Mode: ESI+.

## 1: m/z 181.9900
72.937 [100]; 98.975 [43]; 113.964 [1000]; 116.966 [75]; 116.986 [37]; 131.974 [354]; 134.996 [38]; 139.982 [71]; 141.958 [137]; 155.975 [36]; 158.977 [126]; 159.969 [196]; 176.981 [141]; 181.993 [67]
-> Reads as inorganic or metal-containing ion. RT = 99 s

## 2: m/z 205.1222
107.049 [301] [C7H7O+ (C6H10O lost)]; 117.070 [293] [C9H9+ (C4H8O2 lost)]; 119.086 [124] [C9H11+ (C4H6O2 lost)]; 128.951 [183]; 141.978 [58]; 146.961 [122]; 158.977 [295]; 159.117 [719] [C12H15+ (CH2O2 lost)]; 163.075 [1000] [C10H11O2+ (C3H6 lost)]; 163.941 [153]; 176.972 [121]; 181.951 [56]; 181.993 [318]; 205.123 [107] [precursor]
-> Ion formula C13H17O2+; adduct and structure open. Class: Phenylpropanoic acids. RT = 240 s.
Possible structures (probability): 2-Hydroxyibuprofen, CC(C(=O)O)c1ccc(CC(C)(C)O)cc1 as [M+H-H2O]+, p=0.30; 2-[4-(cyclopropylmethyl)phenyl]propanoic acid, CC(C(=O)O)c1ccc(CC2CC2)cc1 as [M+H]+, p=0.08; 2-(4-but-3-enylphenyl)propanoic acid, C=CCCc1ccc(C(C)C(=O)O)cc1 as [M+H]+, p=0.05; something else, p=0.57

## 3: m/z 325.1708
74.961 [38]; 80.072 [47]; 109.045 [672] [C7H6F+ fluorobenzyl]; 116.050 [98] [C8H6N+]; 234.072 [94]; 262.103 [339] [C18H13FN+ (C2H9NO lost)]; 325.171 [1000] [precursor]
-> [M+H]+ of C20H21FN2O, probably Citalopram, CN(C)CCCC1(c2ccc(F)cc2)OCc2cc(C#N)ccc21. Class: Benzene and substituted derivatives. RT = 269 s.
Possible structures for C20H21FN2O [M+H]+ (probability): Citalopram, CN(C)CCCC1(c2ccc(F)cc2)OCc2cc(C#N)ccc21, p=0.73; [C-]#[N+]c1ccc2c(c1)COC2(CCCN(C)C)c1ccc(F)cc1 (in silico), p=0.03; something else, p=0.24

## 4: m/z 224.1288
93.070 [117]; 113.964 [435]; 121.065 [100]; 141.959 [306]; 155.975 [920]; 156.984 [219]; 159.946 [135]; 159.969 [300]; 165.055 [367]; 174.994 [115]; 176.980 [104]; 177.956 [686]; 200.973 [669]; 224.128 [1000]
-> Best ion formula, uncertain: C12H18NO3+. This spectrum alone may not be enough to confirm it. Much of the strong signal is not assigned to this ion. RT = 308 s

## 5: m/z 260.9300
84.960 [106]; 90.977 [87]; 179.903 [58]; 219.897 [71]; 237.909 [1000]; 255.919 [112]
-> Reads as inorganic or metal-containing ion. RT = 460 s

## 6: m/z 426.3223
53.031 [25]; 59.050 [29]; 89.895 [32]; 154.064 [30]; 227.180 [36]; 245.155 [50]; 355.263 [1000] [C24H35O2+ (H9NO3 lost)]; 356.270 [126] [C24H36O2+•]; 373.273 [282] [C24H37O3+ (2 H2O + NH3 lost)]
-> Tentatively cholic acid, CC(CCC(=O)O)C1CCC2C3C(O)CC4CC(O)CCC4(C)C3CC(O)C12C (C24H40O5, [M+NH4]+). Class: Steroids and steroid derivatives. RT = 476 s.
Possible structures for C24H40O5 [M+NH4]+ (probability): cholic acid, CC(CCC(=O)O)C1CCC2C3C(O)CC4CC(O)CCC4(C)C3CC(O)C12C, p=0.62; avicholic acid, CC(CCC(=O)O)C1C(O)CC2C3C(O)CC4CC(O)CCC4(C)C3CCC21C, p=0.04; something else, p=0.34

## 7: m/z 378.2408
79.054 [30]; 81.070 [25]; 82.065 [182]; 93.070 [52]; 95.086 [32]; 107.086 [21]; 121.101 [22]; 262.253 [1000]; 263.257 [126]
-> Ion formula C18H37NO5P+; adduct and structure open. RT = 487 s

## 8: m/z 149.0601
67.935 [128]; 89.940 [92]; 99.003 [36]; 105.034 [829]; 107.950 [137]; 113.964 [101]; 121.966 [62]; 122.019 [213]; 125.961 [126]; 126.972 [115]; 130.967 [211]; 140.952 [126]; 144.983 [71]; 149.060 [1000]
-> C9H9O2+; most likely C9H8O2 as [M+H]+. No structure assigned. RT = 608 s

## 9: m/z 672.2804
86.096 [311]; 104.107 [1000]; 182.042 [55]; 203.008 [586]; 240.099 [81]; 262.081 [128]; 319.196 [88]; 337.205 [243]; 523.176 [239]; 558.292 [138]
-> No formula scored well. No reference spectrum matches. RT = 616 s

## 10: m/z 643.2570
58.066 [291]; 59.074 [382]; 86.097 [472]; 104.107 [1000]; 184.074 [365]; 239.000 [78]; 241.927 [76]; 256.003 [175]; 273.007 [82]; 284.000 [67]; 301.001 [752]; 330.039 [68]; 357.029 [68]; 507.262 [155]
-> No formula scored well. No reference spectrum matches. RT = 622 s

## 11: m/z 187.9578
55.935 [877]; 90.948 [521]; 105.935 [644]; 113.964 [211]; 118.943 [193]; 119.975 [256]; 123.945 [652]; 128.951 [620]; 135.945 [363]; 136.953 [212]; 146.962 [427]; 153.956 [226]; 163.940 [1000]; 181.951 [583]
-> Reads as inorganic or metal-containing ion. RT = 629 s

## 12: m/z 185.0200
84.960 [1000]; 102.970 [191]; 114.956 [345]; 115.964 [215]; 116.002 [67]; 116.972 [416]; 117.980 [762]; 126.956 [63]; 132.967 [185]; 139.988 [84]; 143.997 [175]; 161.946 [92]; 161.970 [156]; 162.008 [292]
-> Reads as inorganic or metal-containing ion. RT = 632 s

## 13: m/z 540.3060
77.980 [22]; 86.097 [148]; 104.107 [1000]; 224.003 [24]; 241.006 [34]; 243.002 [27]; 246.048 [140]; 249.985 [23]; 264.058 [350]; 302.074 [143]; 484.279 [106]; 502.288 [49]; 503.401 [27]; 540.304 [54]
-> No formula scored well. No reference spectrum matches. RT = 660 s

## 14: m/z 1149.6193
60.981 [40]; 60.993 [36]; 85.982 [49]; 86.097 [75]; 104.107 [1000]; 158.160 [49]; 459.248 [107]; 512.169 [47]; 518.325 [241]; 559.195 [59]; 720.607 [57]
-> No formula scored well. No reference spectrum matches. RT = 664 s

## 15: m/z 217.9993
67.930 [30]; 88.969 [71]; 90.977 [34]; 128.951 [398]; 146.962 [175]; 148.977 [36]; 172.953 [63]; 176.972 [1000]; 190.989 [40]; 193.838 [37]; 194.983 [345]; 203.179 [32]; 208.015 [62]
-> Reads as inorganic or metal-containing ion. RT = 668 s

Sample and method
Acquired on: Q-Exactive plus
Sample metadata: dose: 0.25 relative concentration; method: MS1 resolution 17K, TOP8; material: NIST standard mixture; run type: standard
Title: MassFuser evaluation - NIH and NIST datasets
